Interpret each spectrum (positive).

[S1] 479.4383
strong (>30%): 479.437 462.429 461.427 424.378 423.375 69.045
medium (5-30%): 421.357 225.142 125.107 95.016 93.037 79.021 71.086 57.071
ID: By mass alone: 125.107 C7H13N2+, 71.086 C5H11+, 69.045 C3H5N2+, 57.071 C4H9+. RT 953 s.

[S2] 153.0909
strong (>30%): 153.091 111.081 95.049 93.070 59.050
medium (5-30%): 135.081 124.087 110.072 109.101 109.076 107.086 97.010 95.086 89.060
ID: By mass alone: 135.081 C9H11O+, 124.087 C6H10N3+, 111.081 C7H11O+, 110.072 C5H8N3+, 109.101 C8H13+, 109.076 C6H9N2+, 107.086 C8H11+, 95.086 C7H11+, 95.049 C6H7O+, 93.070 C7H9+, 89.060 C4H9O2+, 59.050 C3H7O+. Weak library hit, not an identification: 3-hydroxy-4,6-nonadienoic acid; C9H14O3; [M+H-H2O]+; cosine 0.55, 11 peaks. RT 953 s.

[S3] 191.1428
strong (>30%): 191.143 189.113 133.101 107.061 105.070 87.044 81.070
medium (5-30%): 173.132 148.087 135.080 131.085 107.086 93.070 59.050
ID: By mass alone: 173.132 C13H17+, 133.101 C10H13+, 131.085 C10H11+, 107.086 C8H11+, 105.070 C8H9+, 93.070 C7H9+, 81.070 C6H9+, 59.050 C3H7O+. RT 953 s.

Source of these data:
Organism: Streptomyces griseoflavus
Mass spectrometer: Q Exactive
Preparation in this study: LC-purified hormaomycin analysed on a Q Exactive mass spectrometer.
Material: hormaomycin (LC purified)
Method: Q Exactive
Strain: W384
Run type: standard
Dataset: hormaomycin (Streptomyces griseoflavus W384)
Repository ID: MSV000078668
